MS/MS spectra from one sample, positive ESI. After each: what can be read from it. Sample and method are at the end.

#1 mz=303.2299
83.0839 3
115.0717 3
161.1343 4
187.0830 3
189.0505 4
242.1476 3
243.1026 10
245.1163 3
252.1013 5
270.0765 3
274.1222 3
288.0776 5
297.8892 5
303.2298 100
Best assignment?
The ion is C18H32NaO2+. Another ion of the same compound would help confirm this. It comes off at 9.4 min.

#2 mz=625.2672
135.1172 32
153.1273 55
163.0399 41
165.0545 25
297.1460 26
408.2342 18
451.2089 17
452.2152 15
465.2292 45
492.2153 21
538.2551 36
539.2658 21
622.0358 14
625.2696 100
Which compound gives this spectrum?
Precursor loses C3H2O3 to 539.2658. By mass alone: 153.1273 C10H17O+, 135.1172 C10H15+. It comes off at 9.4 min.

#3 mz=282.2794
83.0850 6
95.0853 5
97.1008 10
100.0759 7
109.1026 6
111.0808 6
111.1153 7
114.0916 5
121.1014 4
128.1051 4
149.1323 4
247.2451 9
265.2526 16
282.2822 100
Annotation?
Precursor loses NH3 to 265.2526. By mass alone: 114.0916 C6H12NO+, 111.0808 C7H11O+, 100.0759 C5H10NO+, 97.1008 C7H13+, 95.0853 C7H11+, 83.0850 C6H11+. It comes off at 9.3 min.

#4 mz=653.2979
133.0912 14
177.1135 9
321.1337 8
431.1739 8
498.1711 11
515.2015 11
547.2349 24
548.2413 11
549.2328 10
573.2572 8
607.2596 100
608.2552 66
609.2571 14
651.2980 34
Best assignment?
Best ion formula, uncertain: C37H41N4O7+. It comes off at 9.3 min.

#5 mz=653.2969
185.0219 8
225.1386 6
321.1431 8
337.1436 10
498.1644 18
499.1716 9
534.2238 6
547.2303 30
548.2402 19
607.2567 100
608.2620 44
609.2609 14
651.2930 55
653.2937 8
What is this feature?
Ion C37H41N4O7+, likely [M+H]+ of C37H40N4O7; structure open. Likely class: Tetrapyrroles and derivatives. It comes off at 9.4 min.
Annotated peaks: 225.1386 C15H17N2+ | 321.1431 C16H21N2O5+ | 498.1644 C28H24N3O6+ | 534.2238 C29H32N3O7+ | 547.2303 C30H33N3O7+• | 607.2567 C35H35N4O6+ (loss of C2H6O) | 653.2937 C37H41N4O7+ (precursor)

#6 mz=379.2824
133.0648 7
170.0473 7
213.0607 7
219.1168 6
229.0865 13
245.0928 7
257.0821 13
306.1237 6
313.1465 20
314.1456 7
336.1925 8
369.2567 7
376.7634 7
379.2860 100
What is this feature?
Best ion formula, uncertain: C23H39O4+. A better scan would help confirm this. It comes off at 9.3 min.

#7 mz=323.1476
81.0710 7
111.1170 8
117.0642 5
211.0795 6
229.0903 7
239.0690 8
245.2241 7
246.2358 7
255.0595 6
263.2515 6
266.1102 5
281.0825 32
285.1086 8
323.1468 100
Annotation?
Best ion formula, uncertain: C15H24NaO6+. The call may need more than this one scan. It comes off at 9.4 min.

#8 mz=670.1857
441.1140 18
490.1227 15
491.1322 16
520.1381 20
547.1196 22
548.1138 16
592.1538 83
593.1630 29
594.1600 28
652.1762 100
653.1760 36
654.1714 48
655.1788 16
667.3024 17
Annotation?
Precursor loses H2O to 652.1762, C6H12O6 to 490.1227. Ranked ion formulas (unconfirmed): C29H34F2N3O11S+ (score 0.90, explains 90%); C31H32N3O14+ (score 0.08, explains 82%). If right, neutral C29H33F2N3O11S, [M+H]+. If C29H34F2N3O11S+: assigned ions: 652.1762 C29H32F2N3O10S+, 594.1600 C28H30F2NO9S+, 592.1538 C27H28F2N3O8S+. It comes off at 9.4 min.

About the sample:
Organism: Citrus sinensis
MS platform: maXis 4G
Preparation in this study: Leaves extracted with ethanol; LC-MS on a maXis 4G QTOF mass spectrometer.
Study design: Leaf tissue of sweet orange trees from orchards was profiled by untargeted metabolomics. Trees include huanglongbing (greening) affected trees and survivor trees with modest decline.
Run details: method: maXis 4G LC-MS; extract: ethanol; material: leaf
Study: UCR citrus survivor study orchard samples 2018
